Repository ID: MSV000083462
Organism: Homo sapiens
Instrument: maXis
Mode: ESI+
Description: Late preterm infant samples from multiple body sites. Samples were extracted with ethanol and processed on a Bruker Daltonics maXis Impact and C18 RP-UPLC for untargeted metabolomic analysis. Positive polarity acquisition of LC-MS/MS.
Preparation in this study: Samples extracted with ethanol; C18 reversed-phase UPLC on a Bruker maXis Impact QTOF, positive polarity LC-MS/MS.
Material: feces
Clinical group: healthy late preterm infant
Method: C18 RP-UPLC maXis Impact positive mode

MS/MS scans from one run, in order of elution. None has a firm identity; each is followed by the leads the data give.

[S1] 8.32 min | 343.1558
msms = [(105.034,96,"C7H5O+"),(106.039,8),(163.076,100,"C10H11O2+"),(164.079,11),(341.273,4)]
Interpretation: [M+H]+ of C20H22O5; best candidate, uncertain: Di(propylene glycol) dibenzoate, CC(COCC(C)OC(=O)c1ccccc1)OC(=O)c1ccccc1. Class: Benzene and substituted derivatives. (p = 0.61).
Candidates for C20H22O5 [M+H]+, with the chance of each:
Di(propylene glycol) dibenzoate, CC(COCC(C)OC(=O)c1ccccc1)OC(=O)c1ccccc1: 0.61
2-(2-benzoyloxypropoxy)propyl benzoate, CC(COC(=O)c1ccccc1)OCC(C)OC(=O)c1ccccc1: 0.11
3-(3-benzoyloxypropoxy)propyl benzoate, O=C(OCCCOCCCOC(=O)c1ccccc1)c1ccccc1: 0.10
2-(1-benzoyloxypropan-2-yloxy)propyl benzoate, CC(COC(=O)c1ccccc1)OC(C)COC(=O)c1ccccc1: 0.09
other: 0.09

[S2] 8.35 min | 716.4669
msms = [(85.103,3,"C6H13+"),(89.061,9,"C4H9O2+"),(125.002,6),(133.087,18,"C6H13O3+"),(144.074,4),(169.026,7),(177.113,9,"C8H17O4+"),(188.100,3),(283.264,8,"C18H35O2+"),(333.195,4),(337.109,5),(365.135,3),(399.212,11),(489.343,4,"C26H49O8+"),(499.196,3),(515.361,4),(683.371,3),(685.401,7),(685.921,5),(714.420,5),(714.506,4),(716.465,100,"C34H70NO12S+ precursor")]
Interpretation: Ion formula probably C34H70NO12S+. This scan alone may not settle the call. (p = 0.66)

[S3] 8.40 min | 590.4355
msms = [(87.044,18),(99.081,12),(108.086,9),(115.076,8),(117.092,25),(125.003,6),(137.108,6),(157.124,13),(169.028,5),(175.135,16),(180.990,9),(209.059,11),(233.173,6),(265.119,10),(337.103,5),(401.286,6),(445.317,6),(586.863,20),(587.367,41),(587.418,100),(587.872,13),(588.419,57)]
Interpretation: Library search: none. Formula: undetermined. Low-mass fragments fit 157.124 C9H17O2+, 137.108 C8H13N2+, 87.044 C4H7O2+.

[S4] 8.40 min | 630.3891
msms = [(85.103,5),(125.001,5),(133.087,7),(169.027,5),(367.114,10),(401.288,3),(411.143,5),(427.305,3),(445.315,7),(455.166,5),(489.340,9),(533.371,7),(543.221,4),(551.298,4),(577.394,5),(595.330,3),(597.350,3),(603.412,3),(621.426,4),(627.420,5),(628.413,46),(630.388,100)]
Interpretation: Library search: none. Formula: undetermined. Low-mass fragments fit 85.103 C6H13+.

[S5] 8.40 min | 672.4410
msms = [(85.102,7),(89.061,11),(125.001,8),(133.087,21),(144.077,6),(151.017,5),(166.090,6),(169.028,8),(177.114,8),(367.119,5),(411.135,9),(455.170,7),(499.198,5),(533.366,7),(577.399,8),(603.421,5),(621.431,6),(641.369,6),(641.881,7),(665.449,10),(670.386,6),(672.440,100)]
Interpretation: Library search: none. Formula: undetermined. Low-mass fragments fit 89.061 C4H9O2+, 85.102 C6H13+. Possible markers: 89.061 (polyethylene glycol unit).

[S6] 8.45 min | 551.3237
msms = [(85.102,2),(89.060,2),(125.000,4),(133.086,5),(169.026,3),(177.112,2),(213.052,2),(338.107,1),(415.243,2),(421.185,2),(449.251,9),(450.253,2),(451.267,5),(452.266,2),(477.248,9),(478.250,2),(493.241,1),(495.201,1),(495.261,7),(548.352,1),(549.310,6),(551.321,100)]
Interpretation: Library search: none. Formula: undetermined. Neutral losses: C4H8 to 495.261. Low-mass fragments fit 89.060 C4H9O2+, 85.102 C6H13+. Possible markers: 89.060 (polyethylene glycol unit).

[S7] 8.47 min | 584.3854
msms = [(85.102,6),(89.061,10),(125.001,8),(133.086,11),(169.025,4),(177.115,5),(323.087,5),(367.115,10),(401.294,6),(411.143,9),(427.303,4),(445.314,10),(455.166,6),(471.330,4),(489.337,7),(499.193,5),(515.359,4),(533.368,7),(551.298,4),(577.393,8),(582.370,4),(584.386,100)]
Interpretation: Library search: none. Formula: undetermined. Low-mass fragments fit 89.061 C4H9O2+, 85.102 C6H13+. Possible markers: 89.061 (polyethylene glycol unit).

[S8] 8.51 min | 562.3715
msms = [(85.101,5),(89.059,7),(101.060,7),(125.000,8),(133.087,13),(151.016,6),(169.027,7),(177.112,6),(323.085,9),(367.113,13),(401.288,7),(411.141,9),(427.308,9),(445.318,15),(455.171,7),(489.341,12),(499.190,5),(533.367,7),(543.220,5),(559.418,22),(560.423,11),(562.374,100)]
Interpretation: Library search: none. Formula: undetermined. Low-mass fragments fit 89.059 C4H9O2+, 85.101 C6H13+. Possible markers: 89.059 (polyethylene glycol unit).
